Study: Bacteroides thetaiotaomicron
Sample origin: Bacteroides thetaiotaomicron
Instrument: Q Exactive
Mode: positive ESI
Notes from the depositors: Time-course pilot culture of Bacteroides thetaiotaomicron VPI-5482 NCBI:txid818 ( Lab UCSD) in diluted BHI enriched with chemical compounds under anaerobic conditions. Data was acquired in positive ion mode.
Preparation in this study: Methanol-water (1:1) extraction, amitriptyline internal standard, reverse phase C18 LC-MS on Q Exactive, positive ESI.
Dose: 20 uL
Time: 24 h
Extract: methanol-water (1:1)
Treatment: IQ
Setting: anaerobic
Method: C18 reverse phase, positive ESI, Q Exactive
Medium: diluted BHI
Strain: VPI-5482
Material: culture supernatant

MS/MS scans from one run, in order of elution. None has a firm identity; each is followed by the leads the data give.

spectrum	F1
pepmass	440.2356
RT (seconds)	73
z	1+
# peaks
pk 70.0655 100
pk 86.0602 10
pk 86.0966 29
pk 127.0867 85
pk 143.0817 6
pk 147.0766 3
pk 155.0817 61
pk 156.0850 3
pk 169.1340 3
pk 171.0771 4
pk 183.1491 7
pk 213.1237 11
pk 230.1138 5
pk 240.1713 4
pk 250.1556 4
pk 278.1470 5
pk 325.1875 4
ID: By mass alone: 155.0817 C7H11N2O2+, 143.0817 C6H11N2O2+, 127.0867 C6H11N2O+, 86.0966 C5H12N+, 86.0602 C4H8NO+, 70.0655 C4H8N+.

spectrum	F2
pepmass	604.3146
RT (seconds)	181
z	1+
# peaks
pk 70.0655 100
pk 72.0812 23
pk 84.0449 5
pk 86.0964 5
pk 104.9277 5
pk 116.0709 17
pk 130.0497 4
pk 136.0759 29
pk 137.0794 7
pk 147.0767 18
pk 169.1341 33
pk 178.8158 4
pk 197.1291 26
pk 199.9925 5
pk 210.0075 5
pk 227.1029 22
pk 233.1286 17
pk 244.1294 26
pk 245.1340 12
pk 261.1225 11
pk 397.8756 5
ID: By mass alone: 169.1341 C9H17N2O+, 147.0767 C5H11N2O3+, 136.0759 C8H10NO+, 116.0709 C5H10NO2+, 86.0964 C5H12N+, 72.0812 C4H10N+, 70.0655 C4H8N+.

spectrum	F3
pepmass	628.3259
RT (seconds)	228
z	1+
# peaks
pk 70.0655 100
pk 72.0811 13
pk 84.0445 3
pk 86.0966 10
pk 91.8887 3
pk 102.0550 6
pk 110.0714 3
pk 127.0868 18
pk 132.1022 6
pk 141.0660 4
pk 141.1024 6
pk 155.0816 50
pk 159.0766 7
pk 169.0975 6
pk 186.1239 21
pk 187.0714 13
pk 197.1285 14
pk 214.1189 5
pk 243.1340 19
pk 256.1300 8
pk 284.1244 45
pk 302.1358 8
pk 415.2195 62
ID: Ranked ion formulas (unconfirmed): C30H50N3O9S+, score 0.22. By mass alone: 169.0975 C8H13N2O2+, 159.0766 C6H11N2O3+, 155.0816 C7H11N2O2+, 141.1024 C7H13N2O+, 132.1022 C6H14NO2+, 127.0868 C6H11N2O+, 102.0550 C4H8NO2+, 86.0966 C5H12N+, 72.0811 C4H10N+, 70.0655 C4H8N+.

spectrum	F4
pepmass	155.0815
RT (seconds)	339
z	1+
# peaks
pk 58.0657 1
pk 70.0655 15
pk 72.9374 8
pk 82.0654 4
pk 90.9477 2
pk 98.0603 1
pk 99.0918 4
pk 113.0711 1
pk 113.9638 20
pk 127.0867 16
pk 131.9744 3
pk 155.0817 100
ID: The ion is C7H11N2O2+. Likely class: Carboxylic acids and derivatives. (p = 0.99).
Assigned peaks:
  m/z 70.0655 C4H8N+
  m/z 82.0654 C5H8N+
  m/z 98.0603 C5H8NO+
  m/z 99.0918 C5H11N2+
  m/z 127.0867 C6H11N2O+
  m/z 155.0817 C7H11N2O2+ (precursor)

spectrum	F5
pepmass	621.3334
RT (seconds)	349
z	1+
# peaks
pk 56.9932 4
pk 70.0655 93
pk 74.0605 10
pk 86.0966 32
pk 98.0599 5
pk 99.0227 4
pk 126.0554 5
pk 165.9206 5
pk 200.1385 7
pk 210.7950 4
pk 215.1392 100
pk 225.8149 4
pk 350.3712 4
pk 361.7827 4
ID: By mass alone: 126.0554 C6H8NO2+, 86.0966 C5H12N+, 74.0605 C3H8NO+, 70.0655 C4H8N+.

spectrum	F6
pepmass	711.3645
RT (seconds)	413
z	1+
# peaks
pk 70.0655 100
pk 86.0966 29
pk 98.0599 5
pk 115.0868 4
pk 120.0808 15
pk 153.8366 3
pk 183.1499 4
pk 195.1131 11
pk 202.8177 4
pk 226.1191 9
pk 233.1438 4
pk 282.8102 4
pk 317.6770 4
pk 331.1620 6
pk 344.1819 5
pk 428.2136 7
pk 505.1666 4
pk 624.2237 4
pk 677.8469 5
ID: By mass alone: 120.0808 C8H10N+, 98.0599 C5H8NO+, 86.0966 C5H12N+, 70.0655 C4H8N+.
